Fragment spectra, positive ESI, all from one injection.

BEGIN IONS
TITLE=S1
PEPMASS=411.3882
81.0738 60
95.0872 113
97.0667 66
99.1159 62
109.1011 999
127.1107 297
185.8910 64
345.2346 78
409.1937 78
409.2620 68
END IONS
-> Small ions: 109.1011 C8H13+, 99.1159 C7H15+. No confident formula. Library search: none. Eluted at 8.2 min.

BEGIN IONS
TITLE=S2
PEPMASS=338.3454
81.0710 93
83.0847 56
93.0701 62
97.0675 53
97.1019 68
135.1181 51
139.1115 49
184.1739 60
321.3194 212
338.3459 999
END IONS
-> Precursor loses NH3 to 321.3194. Small ions: 135.1181 C10H15+, 97.1019 C7H13+, 93.0701 C7H9+, 83.0847 C6H11+, 81.0710 C6H9+. No confident formula. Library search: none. Eluted at 8.3 min.

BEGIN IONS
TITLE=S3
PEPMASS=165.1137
81.0465 98
83.0600 144 C4H7N2+ (loss of C4H6N2)
84.0473 77
107.0653 155
124.0879 999 C6H10N3+ (loss of C2H3N)
125.0727 77
125.0868 155
148.0347 121
148.0889 284
165.1130 732 C8H13N4+ precursor
END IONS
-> Best ion formula, uncertain: C8H13N4+. A better scan would help confirm this. Eluted at 8.3 min.

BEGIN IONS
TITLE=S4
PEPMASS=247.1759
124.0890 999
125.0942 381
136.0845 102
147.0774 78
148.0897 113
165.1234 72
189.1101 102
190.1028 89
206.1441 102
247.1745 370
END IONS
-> The ion at 124.0890 would be the monomer if this is a proton-bound dimer. Formula candidates: C10H23N4O3+ 0.24. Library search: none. Eluted at 8.4 min.

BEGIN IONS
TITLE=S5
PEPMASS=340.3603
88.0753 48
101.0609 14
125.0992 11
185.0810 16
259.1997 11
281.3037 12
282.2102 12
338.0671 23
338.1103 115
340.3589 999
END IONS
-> Best ion formula, uncertain: C22H46NO+. A better scan would help confirm this. Eluted at 8.5 min.

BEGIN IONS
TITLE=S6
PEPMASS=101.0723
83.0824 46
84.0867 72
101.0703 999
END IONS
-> Best ion formula, uncertain: C4H9N2O+. Eluted at 8.5 min.

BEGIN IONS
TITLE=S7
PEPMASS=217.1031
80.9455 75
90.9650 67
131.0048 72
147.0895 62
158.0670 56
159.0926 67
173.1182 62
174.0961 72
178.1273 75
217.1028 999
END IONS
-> Reads as inorganic or metal-containing ion. A better scan would help confirm this. Eluted at 8.6 min.

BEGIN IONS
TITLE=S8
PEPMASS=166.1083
83.0565 38
84.0438 36
107.0621 67
123.0938 36
124.0534 40
124.0871 999 C6H10N3+ (loss of CH2N2)
125.0766 120
147.0511 44
148.0916 75
150.0632 67
END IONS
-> Best ion formula, uncertain: C7H12N5+. A better scan would help confirm this. Eluted at 8.6 min.
Ranked candidates for C7H11N5 [M+H]+: 2-(4,6-dimethylpyrimidin-2-yl)guanidine, Cc1cc(C)nc(N=C(N)N)n1: 0.12 | 2-(2,6-dimethylpyrimidin-4-yl)guanidine, Cc1cc(N=C(N)N)nc(C)n1: 0.04 | other: 0.84

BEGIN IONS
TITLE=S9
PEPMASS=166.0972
81.0408 36
83.0618 35
84.0422 26
85.0427 32
124.0874 905 C6H10N3+ (loss of C2H2O)
125.0326 26
125.0845 70
131.0665 25
148.0872 53 C8H10N3+ (loss of H2O)
166.0975 999 C8H12N3O+ precursor
END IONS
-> Best ion formula, uncertain: C8H12N3O+. A better scan would help confirm this. Eluted at 8.6 min.
Ranked candidates for C8H11N3O [M+H]+: N-(2,5-dimethylpyrimidin-4-yl)acetamide, CC(=O)Nc1nc(C)ncc1C (in silico): 0.05 | N-(2,6-dimethylpyrimidin-4-yl)acetamide, CC(=O)Nc1cc(C)nc(C)n1 (in silico): 0.04 | N-(4,6-dimethylpyrimidin-2-yl)acetamide, CC(=O)Nc1nc(C)cc(C)n1: 0.04 | other: 0.87

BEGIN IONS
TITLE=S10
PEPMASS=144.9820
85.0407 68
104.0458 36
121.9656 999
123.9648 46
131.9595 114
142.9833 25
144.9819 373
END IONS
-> Reads as inorganic or metal-containing ion. Eluted at 8.6 min.

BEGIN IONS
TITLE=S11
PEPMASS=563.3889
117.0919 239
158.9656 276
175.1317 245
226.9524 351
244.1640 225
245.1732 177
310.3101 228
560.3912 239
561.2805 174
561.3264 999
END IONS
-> Small ions: 117.0919 C6H13O2+. No confident formula. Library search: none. Eluted at 8.6 min.

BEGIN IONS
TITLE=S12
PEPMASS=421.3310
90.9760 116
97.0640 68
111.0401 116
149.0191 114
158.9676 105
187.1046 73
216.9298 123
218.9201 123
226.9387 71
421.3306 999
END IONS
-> Best ion formula, uncertain: C26H45O4+. A better scan would help confirm this. Eluted at 8.7 min.

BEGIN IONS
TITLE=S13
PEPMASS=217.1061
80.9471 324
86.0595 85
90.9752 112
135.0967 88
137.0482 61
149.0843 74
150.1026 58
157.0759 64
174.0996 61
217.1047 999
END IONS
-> Reads as inorganic or metal-containing ion. A better scan would help confirm this. Eluted at 8.7 min.

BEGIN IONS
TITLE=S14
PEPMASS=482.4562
89.0581 97
236.2397 161
237.2420 125
264.2681 655 C18H34N+
337.1100 153
446.4346 125 C30H56NO+ (loss of 2 H2O)
464.4493 999 C30H58NO2+ (loss of H2O)
465.4486 277
466.4148 98
466.4565 121
END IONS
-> Best ion formula, uncertain: C30H60NO3+. This ion alone may not settle the call. Eluted at 8.7 min.

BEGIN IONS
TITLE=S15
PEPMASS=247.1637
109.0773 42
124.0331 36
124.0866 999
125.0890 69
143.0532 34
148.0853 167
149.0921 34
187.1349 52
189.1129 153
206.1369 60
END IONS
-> Best ion formula, uncertain: C11H23N2O4+. A better scan would help confirm this. Much of the strong signal is not assigned to this ion. Eluted at 8.7 min.

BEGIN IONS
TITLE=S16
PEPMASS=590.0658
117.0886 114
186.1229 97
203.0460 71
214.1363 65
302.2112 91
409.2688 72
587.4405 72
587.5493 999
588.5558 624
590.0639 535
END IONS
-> Reads as inorganic or metal-containing ion. Eluted at 8.7 min.

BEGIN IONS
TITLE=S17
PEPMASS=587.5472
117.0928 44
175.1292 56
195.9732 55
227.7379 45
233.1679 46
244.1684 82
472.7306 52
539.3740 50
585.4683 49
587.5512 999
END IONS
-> Best ion formula, uncertain: C36H72N2NaO2+. This ion alone may not settle the call. Eluted at 8.8 min.

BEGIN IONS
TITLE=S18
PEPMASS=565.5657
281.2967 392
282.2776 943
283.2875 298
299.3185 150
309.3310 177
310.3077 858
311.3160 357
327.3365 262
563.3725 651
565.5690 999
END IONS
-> The ion is C36H73N2O2+. A better scan would help confirm this. Eluted at 8.8 min.

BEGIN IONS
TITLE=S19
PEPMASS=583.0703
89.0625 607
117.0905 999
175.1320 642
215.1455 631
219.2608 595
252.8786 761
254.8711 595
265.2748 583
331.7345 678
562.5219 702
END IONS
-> Reads as inorganic or metal-containing ion. A better scan would help confirm this. Eluted at 8.8 min.

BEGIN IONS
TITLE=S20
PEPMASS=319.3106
80.9485 17
122.0835 25
123.0915 110 C7H11N2+ (loss of C14H28)
135.0912 23 C8H11N2+ (loss of C13H28)
184.8871 23
212.1045 14
213.1223 16
304.2859 21
317.1213 23
319.3113 999 C21H39N2+ precursor
END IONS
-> C21H39N2+; most likely C21H38N2 as [M+H]+. No structure assigned. Eluted at 8.8 min.

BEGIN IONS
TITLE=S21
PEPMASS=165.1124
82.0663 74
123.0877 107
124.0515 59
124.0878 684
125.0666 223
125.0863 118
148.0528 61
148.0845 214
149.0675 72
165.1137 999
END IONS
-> Small ions: 82.0663 C5H8N+. No confident formula. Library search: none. Eluted at 8.9 min.

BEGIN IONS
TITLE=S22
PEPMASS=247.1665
104.0075 74
124.0862 999 C6H10N3+ (loss of C6H9N3)
125.0861 56
148.0896 140
188.1180 42 C11H14N3+ (loss of CH5N3)
189.1141 54 C10H13N4+ (loss of C2H6N2)
190.0986 38
190.1162 62
206.1457 54
247.1676 240 C12H19N6+ precursor
END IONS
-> Best ion formula, uncertain: C12H19N6+. A better scan would help confirm this. Eluted at 8.9 min.

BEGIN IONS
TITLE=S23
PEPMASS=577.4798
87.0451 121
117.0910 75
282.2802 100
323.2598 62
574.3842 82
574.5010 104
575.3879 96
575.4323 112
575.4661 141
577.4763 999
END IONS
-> Best ion formula, uncertain: C34H66NaO5+. A better scan would help confirm this. Eluted at 8.9 min.

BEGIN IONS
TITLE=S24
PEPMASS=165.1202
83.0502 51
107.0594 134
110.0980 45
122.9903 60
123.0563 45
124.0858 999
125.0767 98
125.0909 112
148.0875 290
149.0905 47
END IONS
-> Best ion formula, uncertain: C9H14N3+. The selected precursor is its M+1 isotope peak. Eluted at 8.9 min.

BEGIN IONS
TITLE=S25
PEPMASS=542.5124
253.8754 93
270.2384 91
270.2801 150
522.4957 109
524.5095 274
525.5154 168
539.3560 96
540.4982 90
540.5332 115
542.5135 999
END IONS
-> The ion is C33H68NO4+. A better scan would help confirm this. Eluted at 9.0 min.

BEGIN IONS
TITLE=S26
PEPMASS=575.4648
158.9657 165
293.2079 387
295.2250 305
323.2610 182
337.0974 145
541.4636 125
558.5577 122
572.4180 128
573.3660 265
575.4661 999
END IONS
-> Best ion formula, uncertain: C36H63O5+. A better scan would help confirm this. Eluted at 9.0 min.

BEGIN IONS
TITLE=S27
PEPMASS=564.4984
281.2928 154
282.2787 999 C18H36NO+
283.2854 133
299.3103 219
309.3304 97
310.3113 915 C20H40NO+
311.3086 177
327.3400 92
561.3269 87
564.4988 171 C33H67NNaO4+ precursor
END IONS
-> A weak lead: Cer 33:0;O3, C33H67NO4, [M+Na]+. This ion alone may not settle the call. Eluted at 9.0 min.

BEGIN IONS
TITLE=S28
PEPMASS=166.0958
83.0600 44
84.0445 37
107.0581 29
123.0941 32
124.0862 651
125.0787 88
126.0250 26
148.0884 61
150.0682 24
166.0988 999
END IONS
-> Precursor loses C2H2O to 124.0862. Small ions: 84.0445 C4H6NO+, 83.0600 C4H7N2+. No confident formula. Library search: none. Eluted at 9.0 min.

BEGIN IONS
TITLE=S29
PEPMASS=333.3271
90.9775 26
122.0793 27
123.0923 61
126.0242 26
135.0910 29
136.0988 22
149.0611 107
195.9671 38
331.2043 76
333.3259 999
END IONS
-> The ion is C22H41N2+. A better scan would help confirm this. Eluted at 9.1 min.

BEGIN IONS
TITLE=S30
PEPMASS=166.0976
83.0574 17
107.0659 26
122.0844 21
123.0902 35
124.0863 583 C6H10N3+ (loss of C2H2O)
125.0690 95
125.0896 33
126.0752 22
148.0874 115 C8H10N3+ (loss of H2O)
166.0988 999 C8H12N3O+ precursor
END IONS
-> C8H12N3O+; most likely C8H11N3O as [M+H]+. No structure assigned. Eluted at 9.1 min.
Ranked candidates for C8H11N3O [M+H]+: N-(2,4-diaminophenyl)acetamide, CC(=O)Nc1ccc(N)cc1N: 0.06 | CC(=O)Nc1ccc(C)c(N)n1 (in silico): 0.05 | CC(=O)Nc1nc(N)ccc1C (in silico): 0.04 | CC(=O)Nc1cc(C)cc(N)n1 (in silico): 0.04 | other: 0.81

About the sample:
Organism or sample type: Homo sapiens
Acquired on: impact
Clinical group: healthy
Material: feces
Extract: ethanol-water (9:1)
Method: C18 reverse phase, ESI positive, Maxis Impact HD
Time: day 6
Dataset: Malawi Legume Study
Tags: Stool, metabolomics
Repository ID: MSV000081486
